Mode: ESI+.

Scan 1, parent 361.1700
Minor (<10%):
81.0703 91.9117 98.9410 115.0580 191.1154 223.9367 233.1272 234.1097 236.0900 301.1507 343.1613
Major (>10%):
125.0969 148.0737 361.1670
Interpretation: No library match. Ranked ion formulas (unconfirmed): C13H29O11+, score 0.72. If right, neutral C13H28O11, [M+H]+. Assuming C13H29O11+: fragments: 343.1613 C13H27O10+, 301.1507 C11H25O9+, 125.0969 C8H13O+, 81.0703 C6H9+. Retention time: 2.9 min.

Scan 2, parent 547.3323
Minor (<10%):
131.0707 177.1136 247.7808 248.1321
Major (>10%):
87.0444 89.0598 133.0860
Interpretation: Likely dodecaethylene glycol, OCCOCCOCCOCCOCCOCCOCCOCCOCCOCCOCCOCCO (C24H50O13, [M+H]+). Retention time: 2.9 min.
Candidates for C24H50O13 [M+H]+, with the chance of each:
dodecaethylene glycol, OCCOCCOCCOCCOCCOCCOCCOCCOCCOCCOCCOCCO: 84%
none of these: 16%
Fragment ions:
87.0444 C4H7O2+
89.0598 C4H9O2+ (piece *CCOCCO)
133.0860 C6H13O3+ (piece *CCOCCOCCO)

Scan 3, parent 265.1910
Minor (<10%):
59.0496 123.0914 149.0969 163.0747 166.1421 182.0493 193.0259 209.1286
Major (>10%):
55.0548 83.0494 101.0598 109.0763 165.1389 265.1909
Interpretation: Ion formula probably C15H25N2O2+. Retention time: 3.0 min.
Fragment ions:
55.0548 C4H7+
59.0496 C3H7O+
83.0494 C5H7O+
101.0598 C5H9O2+
109.0763 C6H9N2+
165.1389 C10H17N2+
209.1286 C11H17N2O2+
265.1909 C15H25N2O2+ precursor

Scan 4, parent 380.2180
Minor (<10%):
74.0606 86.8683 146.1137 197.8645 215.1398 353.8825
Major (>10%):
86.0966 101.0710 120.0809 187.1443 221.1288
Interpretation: Ion C19H30N3O5+, likely [M+H]+ of C19H29N3O5; structure open. Retention time: 3.0 min.
Candidates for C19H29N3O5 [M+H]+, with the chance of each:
Thr-Phe-Ile, CCC(C)C(NC(=O)C(Cc1ccccc1)NC(=O)C(N)C(C)O)C(=O)O: 16%
Thr-Phe-Leu, CC(C)CC(NC(=O)C(Cc1ccccc1)NC(=O)C(N)C(C)O)C(=O)O: 5%
none of these: 79%
Fragment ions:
74.0606 C3H8NO+
86.0966 C5H12N+
101.0710 C4H9N2O+
120.0809 C8H10N+
187.1443 C9H19N2O2+
215.1398 C10H19N2O3+
221.1288 C12H17N2O2+

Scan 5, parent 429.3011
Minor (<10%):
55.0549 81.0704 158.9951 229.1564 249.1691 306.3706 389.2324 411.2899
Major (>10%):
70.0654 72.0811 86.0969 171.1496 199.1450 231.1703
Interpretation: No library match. Formula: undetermined. Low-mass fragments fit 171.1496 C9H19N2O+, 86.0969 C5H12N+, 81.0704 C6H9+, 72.0811 C4H10N+, 70.0654 C4H8N+, 55.0549 C4H7+. Often a marker: 86.0969 (leucine or isoleucine immonium), 70.0654 (proline immonium); isomers are possible. Retention time: 3.0 min.

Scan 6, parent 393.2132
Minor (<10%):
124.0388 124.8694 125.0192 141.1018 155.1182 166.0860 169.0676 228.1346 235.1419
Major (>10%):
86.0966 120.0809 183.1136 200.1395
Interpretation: [M+H]+ of C19H28N4O5; a weak lead is Asn-Ile-Phe, CCC(C)C(NC(=O)C(N)CC(N)=O)C(=O)NC(Cc1ccccc1)C(=O)O or something close to it. Class: Polypeptides. Retention time: 3.0 min.
Candidates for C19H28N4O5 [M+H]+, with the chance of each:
Asn-Ile-Phe, CCC(C)C(NC(=O)C(N)CC(N)=O)C(=O)NC(Cc1ccccc1)C(=O)O: 9%
Asn-Leu-Phe, CC(C)CC(NC(=O)C(N)CC(N)=O)C(=O)NC(Cc1ccccc1)C(=O)O: 8%
none of these: 83%
Fragment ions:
86.0966 C5H12N+
120.0809 C8H10N+
124.0388 C6H6NO2+
141.1018 C7H13N2O+
155.1182 C8H15N2O+
166.0860 C9H12NO2+
183.1136 C9H15N2O2+
200.1395 C9H18N3O2+
228.1346 C10H18N3O3+

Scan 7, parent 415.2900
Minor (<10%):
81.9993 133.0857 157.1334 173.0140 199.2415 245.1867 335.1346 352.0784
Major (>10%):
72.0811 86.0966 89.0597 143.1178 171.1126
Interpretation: [M+H]+ of C20H38N4O5; a weak lead is CC(C)CC(NC(=O)C(CC(C)C)NC(=O)C(NC(=O)C(C)N)C(C)C)C(=O)O or something close to it. Retention time: 3.0 min.
Fragment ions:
72.0811 C4H10N+
86.0966 C5H12N+
143.1178 C7H15N2O+
157.1334 C8H17N2O+
171.1126 C8H15N2O2+
199.2415 C14H31+
245.1867 C12H25N2O3+

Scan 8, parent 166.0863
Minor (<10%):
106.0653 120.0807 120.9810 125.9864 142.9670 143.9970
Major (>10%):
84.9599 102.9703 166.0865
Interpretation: Composition C9H12NO2+; not identified further. Much of the strong signal is not assigned to this ion. Retention time: 3.0 min.

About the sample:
Source: Rattus norvegicus
Mass spectrometer: Q Exactive
Preparation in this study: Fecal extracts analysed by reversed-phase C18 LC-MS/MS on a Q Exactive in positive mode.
Material: feces
Setting: normal light-dark cycle
Treatment: prebiotic diet
Study: ONR Primary - Rat - fecal
Tags: ONR, Stool, metabolomics, sleep, GNPS
